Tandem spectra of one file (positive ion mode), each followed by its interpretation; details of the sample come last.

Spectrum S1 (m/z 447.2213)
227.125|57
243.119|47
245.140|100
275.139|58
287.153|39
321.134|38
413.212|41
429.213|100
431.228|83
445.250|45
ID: Losses from the precursor: H2O to 429.213. Candidate ion formulas, none certain: C20H32N4NaO6+, score 0.12. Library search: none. Elutes at 227 s.

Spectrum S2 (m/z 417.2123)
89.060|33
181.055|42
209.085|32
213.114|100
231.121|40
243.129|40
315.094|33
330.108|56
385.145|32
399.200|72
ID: Losses from the precursor: H2O to 399.200. By mass alone: 89.060 C4H9O2+. Often a marker: 89.060 (polyethylene glycol unit); isomers are possible. Formula: undetermined. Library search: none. Elutes at 229 s.

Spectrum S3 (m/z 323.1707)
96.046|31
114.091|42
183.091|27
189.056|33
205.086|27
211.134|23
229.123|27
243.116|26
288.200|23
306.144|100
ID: Losses from the precursor: NH3 to 306.144. Candidate ion formulas, none certain: C15H23N4O4+, score 0.58. Top candidate: [M+H]+ of C15H22N4O4. If C15H23N4O4+: assigned ions: 306.144 C15H20N3O4+, 211.134 C12H19O3+, 205.086 C12H13O3+, 189.056 C11H9O3+, 183.091 C12H11N2+, 114.091 C6H12NO+, 96.046 C5H6NO+. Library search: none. Elutes at 91 s.

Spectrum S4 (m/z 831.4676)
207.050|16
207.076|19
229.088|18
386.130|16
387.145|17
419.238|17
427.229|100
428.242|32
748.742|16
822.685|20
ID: Ion formula probably C40H72NaO16+. Elutes at 250 s.
Fragment ions: 229.088: C14H13O3+; 207.050: C7H11O7+

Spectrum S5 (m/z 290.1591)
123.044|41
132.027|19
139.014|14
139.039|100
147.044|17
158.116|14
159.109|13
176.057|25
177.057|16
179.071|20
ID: Ion formula probably C13H24NO6+. (p = 0.57). Elutes at 120 s.
Fragment ions: 179.071: C10H11O3+; 176.057: C6H10NO5+; 158.116: C8H16NO2+; 147.044: C9H7O2+; 139.039: C7H7O3+; 123.044: C7H7O2+

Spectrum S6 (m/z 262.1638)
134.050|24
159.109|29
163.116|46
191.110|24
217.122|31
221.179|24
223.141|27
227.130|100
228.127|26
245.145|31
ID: Ion formula probably C12H24NO5+. This ion alone may not settle the call. Some main peaks are unassigned, so the spectrum may be mixed. Elutes at 201 s.

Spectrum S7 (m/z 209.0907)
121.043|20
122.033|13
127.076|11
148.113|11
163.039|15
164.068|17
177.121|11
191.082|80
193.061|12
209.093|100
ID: Losses from the precursor: H2O to 191.082, CH3NO to 164.068. Candidate ion formulas, none certain: C10H13N2O3+, score 0.71. Top candidate: [M+H]+ of C10H12N2O3. If C10H13N2O3+: fragment formulas: 193.061 C9H9N2O3+, 191.082 C10H11N2O2+, 163.039 C9H7O3+, 127.076 C7H11O2+. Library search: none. Elutes at 47 s.

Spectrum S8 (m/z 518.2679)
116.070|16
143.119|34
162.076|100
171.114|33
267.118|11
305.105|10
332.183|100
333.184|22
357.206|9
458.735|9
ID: By mass alone: 116.070 C5H10NO2+. Formula: undetermined. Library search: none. Elutes at 146 s.

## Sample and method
Organism: Homo sapiens
Mass spectrometer: maXis
Clinical group: healthy
Material: skin swab, upper back
Method: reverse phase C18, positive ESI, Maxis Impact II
Time: Week 9
Study: Lululemon clothes study
MassIVE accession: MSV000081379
